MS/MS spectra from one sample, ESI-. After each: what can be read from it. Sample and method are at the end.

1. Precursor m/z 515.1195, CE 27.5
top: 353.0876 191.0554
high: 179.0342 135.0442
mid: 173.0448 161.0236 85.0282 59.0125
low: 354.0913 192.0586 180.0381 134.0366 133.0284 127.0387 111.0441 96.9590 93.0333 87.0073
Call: Best ion formula, uncertain: C25H23O12-. The call may need more than this one scan.

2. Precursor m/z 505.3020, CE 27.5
top: 505.3020 [precursor] 255.2328 [C16H31O2-]
high: 279.2329 [C18H31O2-] 249.0613 [C9H13O8-] 113.0234
mid: 447.2524 267.0726 [C9H15O9-] 256.2365 99.0076 95.0126 87.0076 85.0283 83.0126 75.0075 71.0125 59.0125
low: 280.2370 111.0076
Call: Best ion formula, uncertain: C25H45O10-. The call may need more than this one scan.

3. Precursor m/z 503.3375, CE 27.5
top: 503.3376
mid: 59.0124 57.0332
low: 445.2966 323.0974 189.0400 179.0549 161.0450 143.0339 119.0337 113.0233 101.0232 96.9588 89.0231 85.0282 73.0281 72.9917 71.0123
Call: Composition C30H47O6-; not identified further.

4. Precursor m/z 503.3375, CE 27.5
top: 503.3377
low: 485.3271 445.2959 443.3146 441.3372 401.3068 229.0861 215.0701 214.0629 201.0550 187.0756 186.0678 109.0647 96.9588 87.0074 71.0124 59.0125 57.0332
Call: Composition C30H47O6-; not identified further.

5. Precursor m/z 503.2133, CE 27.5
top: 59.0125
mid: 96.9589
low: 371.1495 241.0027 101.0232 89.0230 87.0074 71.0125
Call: Best ion formula, uncertain: C23H35O12-. The call may need more than this one scan.

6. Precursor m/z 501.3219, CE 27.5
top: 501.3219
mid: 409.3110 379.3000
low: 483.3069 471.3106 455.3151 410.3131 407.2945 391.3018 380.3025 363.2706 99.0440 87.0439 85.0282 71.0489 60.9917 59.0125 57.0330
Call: Composition C30H45O6-; not identified further.

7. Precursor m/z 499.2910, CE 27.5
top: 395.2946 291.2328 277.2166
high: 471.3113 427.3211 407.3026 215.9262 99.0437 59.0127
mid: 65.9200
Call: Composition C26H43O9-; not identified further.

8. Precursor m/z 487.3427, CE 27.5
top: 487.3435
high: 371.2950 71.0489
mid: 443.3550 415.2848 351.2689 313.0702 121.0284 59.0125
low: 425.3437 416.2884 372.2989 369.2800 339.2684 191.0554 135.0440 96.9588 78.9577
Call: Composition C30H47O5-; not identified further.

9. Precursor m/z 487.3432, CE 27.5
top: 487.3428 [precursor]
mid: 469.3321 [C30H45O4-]
low: 470.3347 467.3160 443.3549 [C29H47O3-] 427.3225 [C28H43O3-] 425.3427 [C29H45O2-] 423.3279 [C29H43O2-] 407.3323 [C29H43O-] 135.0445 [C8H7O2-] 96.9589 83.0491 71.0488 68.9284 61.9144 61.8954 59.0125 57.0332
Call: Best ion formula, uncertain: C30H47O5-. The call may need more than this one scan.

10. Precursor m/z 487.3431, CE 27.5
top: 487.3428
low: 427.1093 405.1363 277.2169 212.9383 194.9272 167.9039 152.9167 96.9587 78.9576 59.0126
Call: Best ion formula, uncertain: C30H47O5-.

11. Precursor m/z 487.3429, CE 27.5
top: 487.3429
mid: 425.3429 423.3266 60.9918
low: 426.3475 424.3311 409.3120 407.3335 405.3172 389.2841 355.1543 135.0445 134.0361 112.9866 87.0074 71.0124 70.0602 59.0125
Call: Composition C30H47O5-; not identified further.

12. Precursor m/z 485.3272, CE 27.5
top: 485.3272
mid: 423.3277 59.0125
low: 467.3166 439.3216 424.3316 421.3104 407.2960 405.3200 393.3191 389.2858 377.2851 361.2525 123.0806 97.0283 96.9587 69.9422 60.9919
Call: Composition C30H45O5-; not identified further.

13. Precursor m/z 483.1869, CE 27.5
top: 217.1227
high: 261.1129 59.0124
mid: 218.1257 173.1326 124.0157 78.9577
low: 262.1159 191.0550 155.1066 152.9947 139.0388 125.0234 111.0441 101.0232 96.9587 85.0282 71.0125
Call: Likely formula C21H28O9 ([M+CH3COO]-, ion C23H31O11-).

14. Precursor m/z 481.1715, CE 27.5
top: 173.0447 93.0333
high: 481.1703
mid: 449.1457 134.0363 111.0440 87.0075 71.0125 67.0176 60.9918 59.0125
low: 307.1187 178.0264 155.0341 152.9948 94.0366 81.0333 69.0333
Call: Best ion formula, uncertain: C23H29O11-. The call may need more than this one scan.

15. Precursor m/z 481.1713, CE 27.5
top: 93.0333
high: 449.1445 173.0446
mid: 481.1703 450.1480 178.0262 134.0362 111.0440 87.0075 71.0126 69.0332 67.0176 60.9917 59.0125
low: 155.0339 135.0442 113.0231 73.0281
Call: Best ion formula, uncertain: C23H29O11-. The call may need more than this one scan.

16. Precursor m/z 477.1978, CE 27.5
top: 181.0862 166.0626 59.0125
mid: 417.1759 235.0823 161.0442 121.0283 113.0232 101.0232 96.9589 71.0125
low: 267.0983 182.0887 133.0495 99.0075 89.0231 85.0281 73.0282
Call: Best ion formula, uncertain: C21H33O12-. The call may need more than this one scan.

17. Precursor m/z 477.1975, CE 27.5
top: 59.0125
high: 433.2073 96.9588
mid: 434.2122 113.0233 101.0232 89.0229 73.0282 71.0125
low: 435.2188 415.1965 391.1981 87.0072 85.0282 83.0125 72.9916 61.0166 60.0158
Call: Best ion formula, uncertain: C21H33O12-. The call may need more than this one scan.

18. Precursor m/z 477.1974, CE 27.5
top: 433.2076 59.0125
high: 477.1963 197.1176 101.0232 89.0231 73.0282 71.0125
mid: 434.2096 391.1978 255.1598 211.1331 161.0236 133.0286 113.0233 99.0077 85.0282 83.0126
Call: Best ion formula, uncertain: C21H33O12-. The call may need more than this one scan.

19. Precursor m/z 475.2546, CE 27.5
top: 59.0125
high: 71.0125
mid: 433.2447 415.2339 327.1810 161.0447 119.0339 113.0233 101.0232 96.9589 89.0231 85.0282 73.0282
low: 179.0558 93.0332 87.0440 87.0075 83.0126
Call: Precursor loses C2H2O to 433.2447, C2H4O2 to 415.2339.

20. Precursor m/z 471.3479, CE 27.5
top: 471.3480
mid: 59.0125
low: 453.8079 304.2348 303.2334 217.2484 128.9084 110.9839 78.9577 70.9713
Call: Best ion formula, uncertain: C30H47O4-.

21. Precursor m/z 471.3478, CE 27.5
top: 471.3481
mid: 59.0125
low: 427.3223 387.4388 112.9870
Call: Composition C30H47O4-; not identified further.

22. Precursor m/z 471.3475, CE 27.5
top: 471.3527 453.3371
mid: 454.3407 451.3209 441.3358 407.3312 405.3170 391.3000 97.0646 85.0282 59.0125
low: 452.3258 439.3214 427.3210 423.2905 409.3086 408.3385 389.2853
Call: Ranked ion formulas (unconfirmed): C30H47O4- (32% of fragment height). Under C30H47O4-: main product ions: 453.3371 C30H45O3-, 405.3170 C29H41O-. Precursor loses H2O to 453.3371.

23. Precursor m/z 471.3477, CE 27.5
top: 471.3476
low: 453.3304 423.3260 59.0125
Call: Composition C30H47O4-; not identified further.

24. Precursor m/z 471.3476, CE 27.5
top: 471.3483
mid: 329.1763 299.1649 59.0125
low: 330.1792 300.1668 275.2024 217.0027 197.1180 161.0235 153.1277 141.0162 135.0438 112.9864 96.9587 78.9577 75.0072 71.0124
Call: Best ion formula, uncertain: C30H47O4-.

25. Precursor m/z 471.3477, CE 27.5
top: 471.3485 407.3317
mid: 453.3369 427.3565 409.3473 408.3347 391.3005 389.1051 192.9584 116.9272 69.0333 60.9918 59.0125
low: 454.3431 441.3360 137.0962 135.0438 112.9867
Call: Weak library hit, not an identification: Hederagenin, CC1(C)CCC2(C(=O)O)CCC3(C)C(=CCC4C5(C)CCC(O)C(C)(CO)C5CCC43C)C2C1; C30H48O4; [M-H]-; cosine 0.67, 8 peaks. Ranked ion formulas (unconfirmed): C30H47O4- (26% of fragment height). Under C30H47O4-: fragments: 409.3473 C29H45O-, 407.3317 C29H43O-, 391.3005 C28H39O-. Precursor loses CH2O2 + H2O to 407.3317.

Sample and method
Source given for the study: Taraxacum mongolicum
MS platform: Q Exactive
Study: Reference metabolome of Taraxacum mongolicum, several tissues, redundant spectra removed
